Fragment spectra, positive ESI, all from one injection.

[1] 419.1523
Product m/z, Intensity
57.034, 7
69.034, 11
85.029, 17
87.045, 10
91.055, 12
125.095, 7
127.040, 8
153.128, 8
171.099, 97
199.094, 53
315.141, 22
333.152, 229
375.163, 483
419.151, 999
C16H28NaO11+; most likely C16H28O11 as [M+Na]+. No structure assigned. CE 27.5.
Peaks:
- 171.099 C7H16NaO3+
- 199.094 C8H16NaO4+
- 333.152 C13H26NaO8+ (C3H2O3 lost)
- 375.163 C15H28NaO9+ (CO2 lost)
- 419.151 C16H28NaO11+ (precursor)

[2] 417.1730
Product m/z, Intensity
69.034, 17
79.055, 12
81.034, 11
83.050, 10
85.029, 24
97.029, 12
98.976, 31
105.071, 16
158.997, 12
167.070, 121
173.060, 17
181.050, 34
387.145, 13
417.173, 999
Small ions: 105.071 C8H9+, 97.029 C5H5O2+, 85.029 C4H5O2+, 83.050 C5H7O+, 81.034 C5H5O+, 79.055 C6H7+, 69.034 C4H5O+. Formula candidates: C17H30NaO10+ 0.38; C23H29O5S+ 0.19. CE 27.5.

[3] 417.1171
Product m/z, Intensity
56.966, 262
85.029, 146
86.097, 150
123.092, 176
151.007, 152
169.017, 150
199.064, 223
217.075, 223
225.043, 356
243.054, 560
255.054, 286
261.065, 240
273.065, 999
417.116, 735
Small ions: 123.092 C7H11N2+, 86.097 C5H12N+, 85.029 C4H5O2+. Possible markers: 86.097 (leucine or isoleucine immonium). CE 27.5.

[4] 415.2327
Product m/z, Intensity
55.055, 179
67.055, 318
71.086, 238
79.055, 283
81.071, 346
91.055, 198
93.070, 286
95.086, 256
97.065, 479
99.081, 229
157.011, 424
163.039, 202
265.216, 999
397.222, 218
C21H35O8+; most likely C21H34O8 as [M+H]+. No structure assigned. CE 27.5.
Peaks:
- 55.055 C4H7+
- 67.055 C5H7+
- 71.086 C5H11+
- 79.055 C6H7+
- 81.071 C6H9+
- 91.055 C7H7+
- 93.070 C7H9+
- 95.086 C7H11+
- 97.065 C6H9O+
- 99.081 C6H11O+
- 163.039 C9H7O3+
- 265.216 C17H29O2+
- 397.222 C21H33O7+ (H2O lost)

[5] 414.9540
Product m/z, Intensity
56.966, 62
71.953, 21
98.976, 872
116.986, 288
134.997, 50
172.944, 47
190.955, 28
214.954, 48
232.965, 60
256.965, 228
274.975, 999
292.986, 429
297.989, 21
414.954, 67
Likely inorganic or metal-containing ion. CE 27.5.

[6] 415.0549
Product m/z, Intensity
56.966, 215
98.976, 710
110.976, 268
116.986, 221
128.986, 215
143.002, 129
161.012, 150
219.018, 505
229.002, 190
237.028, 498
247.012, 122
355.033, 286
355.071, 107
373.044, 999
Probably not a sample metabolite as such: calcium adduct ion, CaC15H19O11+. CE 27.5.

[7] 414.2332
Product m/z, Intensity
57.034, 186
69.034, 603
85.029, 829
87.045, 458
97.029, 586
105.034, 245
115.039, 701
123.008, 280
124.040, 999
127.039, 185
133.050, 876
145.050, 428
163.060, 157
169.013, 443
Best ion formula, uncertain: C17H36NO10+. CE 27.5.
Peaks:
- 57.034 C3H5O+
- 69.034 C4H5O+
- 85.029 C4H5O2+
- 87.045 C4H7O2+
- 97.029 C5H5O2+
- 105.034 C7H5O+
- 115.039 C5H7O3+
- 127.039 C6H7O3+
- 133.050 C5H9O4+
- 145.050 C6H9O4+
- 163.060 C6H11O5+
- 169.013 C7H5O5+

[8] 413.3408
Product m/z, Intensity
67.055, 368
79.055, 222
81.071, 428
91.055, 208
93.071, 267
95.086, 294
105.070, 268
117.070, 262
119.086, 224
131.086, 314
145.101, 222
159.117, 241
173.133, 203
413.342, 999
Best ion formula, uncertain: C28H45O2+. CE 27.5.
Peaks:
- 67.055 C5H7+
- 79.055 C6H7+
- 81.071 C6H9+
- 91.055 C7H7+
- 93.071 C7H9+
- 95.086 C7H11+
- 105.070 C8H9+
- 117.070 C9H9+
- 119.086 C9H11+
- 131.086 C10H11+
- 145.101 C11H13+
- 159.117 C12H15+
- 173.133 C13H17+
- 413.342 C28H45O2+ (precursor)

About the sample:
Source given for the study: Boehmeria nivea
Instrument: Q Exactive
Project: Reference metabolome of Boehmeria nivea, several tissues, redundant spectra removed
